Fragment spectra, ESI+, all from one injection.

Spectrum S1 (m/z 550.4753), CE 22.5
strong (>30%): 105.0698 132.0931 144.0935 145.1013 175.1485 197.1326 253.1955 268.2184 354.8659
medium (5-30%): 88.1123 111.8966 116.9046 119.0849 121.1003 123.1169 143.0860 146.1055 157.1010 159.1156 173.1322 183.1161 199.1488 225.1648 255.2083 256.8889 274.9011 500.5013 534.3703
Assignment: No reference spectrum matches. Tentative formulas, best first: C34H65NO2P+, score 0.09. Low-mass fragments fit 173.1322 C13H17+, 157.1010 C12H13+, 145.1013 C11H13+, 143.0860 C11H11+, 123.1169 C9H15+, 121.1003 C9H13+, 119.0849 C9H11+, 105.0698 C8H9+, 88.1123 C5H14N+. Observed at 11.7 min.

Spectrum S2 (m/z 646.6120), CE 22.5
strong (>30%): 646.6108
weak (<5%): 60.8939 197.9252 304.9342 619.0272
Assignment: Ion formula C40H81NNaO3+; adduct and structure open. Another ion of the same compound would help confirm this. Observed at 11.7 min.

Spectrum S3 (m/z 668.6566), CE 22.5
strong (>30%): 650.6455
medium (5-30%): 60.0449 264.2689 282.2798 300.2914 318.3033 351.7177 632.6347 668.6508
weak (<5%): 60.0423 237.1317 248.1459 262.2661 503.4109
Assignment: A weak lead: Cer 42:0;O3, C42H85NO4, [M+H]+. Observed at 11.8 min.
Fragment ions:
  668.6508: C42H86NO4+ (precursor)
  650.6455: C42H84NO3+ (H2O lost)
  632.6347: C42H82NO2+ (2 H2O lost)
  282.2798: C18H36NO+
  264.2689: C18H34N+
  60.0449: C2H6NO+

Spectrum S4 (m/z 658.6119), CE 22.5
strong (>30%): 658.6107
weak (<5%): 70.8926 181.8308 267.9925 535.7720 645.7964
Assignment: Ion formula C41H81NNaO3+; adduct and structure open. Another ion of the same compound would help confirm this. Observed at 11.8 min.

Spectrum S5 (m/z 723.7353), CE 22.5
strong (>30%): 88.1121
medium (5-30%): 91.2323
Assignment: Best ion formula, uncertain: C46H95N2O3+. Another ion of the same compound would help confirm this. Observed at 11.8 min.
Fragment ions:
  88.1121: C5H14N+

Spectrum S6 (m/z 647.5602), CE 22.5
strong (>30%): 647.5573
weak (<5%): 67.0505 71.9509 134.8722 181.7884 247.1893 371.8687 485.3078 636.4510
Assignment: Ion formula C39H76NaO5+; adduct and structure open. Another ion of the same compound would help confirm this. Observed at 11.9 min.

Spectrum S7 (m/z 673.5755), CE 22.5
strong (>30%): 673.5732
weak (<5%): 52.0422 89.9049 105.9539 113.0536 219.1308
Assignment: Ion formula C41H78NaO5+; adduct and structure open. Another ion of the same compound would help confirm this. Observed at 11.9 min.

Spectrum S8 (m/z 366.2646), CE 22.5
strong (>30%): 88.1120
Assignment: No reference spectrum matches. Tentative formulas, best first: C21H36NO4+, score 0.79. Low-mass fragments fit 88.1120 C5H14N+. Observed at 11.9 min.

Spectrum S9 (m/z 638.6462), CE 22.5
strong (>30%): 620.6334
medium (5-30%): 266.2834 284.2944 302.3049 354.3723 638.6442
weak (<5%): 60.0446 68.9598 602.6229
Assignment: Probably Cer 41:0;O2, C41H83NO3, as [M+H]+. Observed at 12.1 min.
Fragment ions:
  638.6442: C41H84NO3+ (precursor)
  620.6334: C41H82NO2+ (H2O lost)
  602.6229: C41H80NO+ (2 H2O lost)
  354.3723: C23H48NO+
  302.3049: C18H40NO2+
  284.2944: C18H38NO+
  266.2834: C18H36N+

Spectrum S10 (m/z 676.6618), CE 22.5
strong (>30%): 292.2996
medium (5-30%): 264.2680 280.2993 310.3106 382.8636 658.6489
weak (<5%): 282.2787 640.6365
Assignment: A weak lead: Cer 44:2;O2, C44H85NO3, [M+H]+. Observed at 12.1 min.
Fragment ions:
  658.6489: C44H84NO2+ (H2O lost)
  640.6365: C44H82NO+ (2 H2O lost)
  310.3106: C20H40NO+
  292.2996: C20H38N+
  280.2993: C19H38N+
  264.2680: C18H34N+

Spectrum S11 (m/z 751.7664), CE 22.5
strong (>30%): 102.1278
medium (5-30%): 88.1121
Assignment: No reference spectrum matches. Tentative formulas, best first: C48H99N2O3+, score 0.37. Low-mass fragments fit 102.1278 C6H16N+, 88.1121 C5H14N+. Observed at 12.1 min.

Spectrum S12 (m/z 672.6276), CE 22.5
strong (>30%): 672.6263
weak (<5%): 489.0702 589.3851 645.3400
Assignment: Ion formula C42H83NNaO3+; adduct and structure open. Another ion of the same compound would help confirm this. Observed at 12.1 min.

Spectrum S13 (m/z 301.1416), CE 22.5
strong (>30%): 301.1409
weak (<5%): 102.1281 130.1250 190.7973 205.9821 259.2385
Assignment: Ion formula C16H22NaO4+; adduct and structure open. Another ion of the same compound would help confirm this. Observed at 12.2 min.

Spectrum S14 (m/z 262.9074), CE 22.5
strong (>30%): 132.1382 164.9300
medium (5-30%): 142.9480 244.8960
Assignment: Likely inorganic or metal-containing ion. Observed at 12.3 min.

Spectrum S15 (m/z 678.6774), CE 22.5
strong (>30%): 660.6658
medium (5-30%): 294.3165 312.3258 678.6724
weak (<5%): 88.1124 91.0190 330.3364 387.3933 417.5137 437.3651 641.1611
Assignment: A weak lead: Cer 44:1;O2, C44H87NO3, [M+H]+. Observed at 12.3 min.
Fragment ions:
  678.6724: C44H88NO3+ (precursor)
  660.6658: C44H86NO2+ (H2O lost)
  330.3364: C20H44NO2+
  312.3258: C20H42NO+
  294.3165: C20H40N+

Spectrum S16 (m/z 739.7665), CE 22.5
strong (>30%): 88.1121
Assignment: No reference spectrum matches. Tentative formulas, best first: C47H99N2O3+, score 0.15. Low-mass fragments fit 88.1121 C5H14N+. Observed at 12.4 min.

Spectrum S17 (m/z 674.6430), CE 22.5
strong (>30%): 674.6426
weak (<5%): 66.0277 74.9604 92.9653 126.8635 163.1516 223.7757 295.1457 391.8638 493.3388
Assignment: Ion formula C42H85NNaO3+; adduct and structure open. Another ion of the same compound would help confirm this. Observed at 12.4 min.

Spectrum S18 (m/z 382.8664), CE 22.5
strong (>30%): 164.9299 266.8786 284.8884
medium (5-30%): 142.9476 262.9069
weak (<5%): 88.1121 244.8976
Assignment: Likely inorganic or metal-containing ion. Observed at 12.4 min.

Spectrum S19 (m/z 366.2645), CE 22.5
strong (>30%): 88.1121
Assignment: Ion formula C21H36NO4+; adduct and structure open. This scan alone may not settle the call. Observed at 12.4 min.
Fragment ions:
  88.1121: C5H14N+

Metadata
Source: Homo sapiens
MS platform: Thermo Q Exactive Orbitrap
Material: HepG2 cells
Strain: HepG2
Treatment: desaturase inhibitor
Time: 24 h
Method: Reversed phase; Acquity CSH C18 (100 x 2.1mm, 1.7um)
Dataset: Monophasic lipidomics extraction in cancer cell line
